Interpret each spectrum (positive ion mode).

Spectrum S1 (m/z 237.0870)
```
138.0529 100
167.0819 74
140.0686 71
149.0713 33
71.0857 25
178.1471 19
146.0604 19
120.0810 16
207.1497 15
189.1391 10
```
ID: The ion is C11H13N2O4+. This scan alone may not settle the call. CE 30.

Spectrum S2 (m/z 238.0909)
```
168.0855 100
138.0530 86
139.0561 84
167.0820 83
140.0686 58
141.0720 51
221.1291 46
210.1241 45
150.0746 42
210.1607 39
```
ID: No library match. No formula scored well. CE 30.

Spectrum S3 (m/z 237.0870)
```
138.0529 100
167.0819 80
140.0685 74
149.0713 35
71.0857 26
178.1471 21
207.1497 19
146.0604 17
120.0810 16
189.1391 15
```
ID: The ion is C11H13N2O4+. This scan alone may not settle the call. CE 30.

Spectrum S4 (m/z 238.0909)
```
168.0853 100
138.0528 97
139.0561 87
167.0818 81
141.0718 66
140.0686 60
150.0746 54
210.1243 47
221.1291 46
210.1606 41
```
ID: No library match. No formula scored well. CE 30.

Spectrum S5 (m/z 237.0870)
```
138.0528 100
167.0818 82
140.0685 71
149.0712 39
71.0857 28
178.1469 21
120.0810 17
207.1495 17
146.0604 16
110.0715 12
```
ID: The ion is C11H13N2O4+. This scan alone may not settle the call. CE 30.

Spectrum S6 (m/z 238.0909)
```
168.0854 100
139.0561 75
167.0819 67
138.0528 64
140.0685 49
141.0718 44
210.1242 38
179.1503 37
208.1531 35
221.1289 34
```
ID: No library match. No formula scored well. CE 30.

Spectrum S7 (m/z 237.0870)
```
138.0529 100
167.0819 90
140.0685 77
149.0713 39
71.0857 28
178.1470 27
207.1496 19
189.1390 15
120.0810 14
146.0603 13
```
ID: The ion is C11H13N2O4+. This scan alone may not settle the call. CE 30.

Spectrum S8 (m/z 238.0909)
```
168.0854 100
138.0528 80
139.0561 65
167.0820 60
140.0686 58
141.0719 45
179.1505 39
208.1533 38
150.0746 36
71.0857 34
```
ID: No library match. No formula scored well. Low-mass fragments fit 71.0857 C5H11+. CE 30.

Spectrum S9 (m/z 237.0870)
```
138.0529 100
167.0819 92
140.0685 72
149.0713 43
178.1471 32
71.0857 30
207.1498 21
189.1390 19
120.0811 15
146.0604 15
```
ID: The ion is C11H13N2O4+. This scan alone may not settle the call. CE 30.

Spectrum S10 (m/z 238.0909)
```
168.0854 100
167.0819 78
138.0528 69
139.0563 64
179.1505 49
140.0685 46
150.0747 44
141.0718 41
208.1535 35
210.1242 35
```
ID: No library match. No formula scored well. CE 30.

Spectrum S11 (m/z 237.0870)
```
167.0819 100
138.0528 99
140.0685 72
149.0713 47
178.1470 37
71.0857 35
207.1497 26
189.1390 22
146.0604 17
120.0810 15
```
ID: The ion is C11H13N2O4+. This scan alone may not settle the call. CE 30.

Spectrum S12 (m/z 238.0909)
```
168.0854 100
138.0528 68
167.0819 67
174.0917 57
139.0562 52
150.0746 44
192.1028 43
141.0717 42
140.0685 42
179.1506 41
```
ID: Tentative composition C11H13N2O4+. The selected precursor is its M+1 isotope peak. CE 30.

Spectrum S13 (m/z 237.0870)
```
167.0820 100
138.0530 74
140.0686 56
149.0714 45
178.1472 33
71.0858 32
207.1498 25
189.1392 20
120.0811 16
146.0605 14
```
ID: The ion is C11H13N2O4+. This scan alone may not settle the call. CE 30.

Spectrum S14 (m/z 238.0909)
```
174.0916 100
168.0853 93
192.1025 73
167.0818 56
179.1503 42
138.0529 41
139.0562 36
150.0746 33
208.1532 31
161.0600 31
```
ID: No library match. No formula scored well. CE 30.

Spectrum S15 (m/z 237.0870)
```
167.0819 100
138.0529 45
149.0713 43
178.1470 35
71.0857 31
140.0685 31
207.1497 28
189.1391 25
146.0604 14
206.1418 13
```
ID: The ion is C11H13N2O4+. This scan alone may not settle the call. CE 30.

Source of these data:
Source: Bacteroides uniformis
Mass spectrometer: Thermo Orbitrap Exploris 480
Strain: strain H8
Medium: tryptic soy broth
Material: culture supernatant
Run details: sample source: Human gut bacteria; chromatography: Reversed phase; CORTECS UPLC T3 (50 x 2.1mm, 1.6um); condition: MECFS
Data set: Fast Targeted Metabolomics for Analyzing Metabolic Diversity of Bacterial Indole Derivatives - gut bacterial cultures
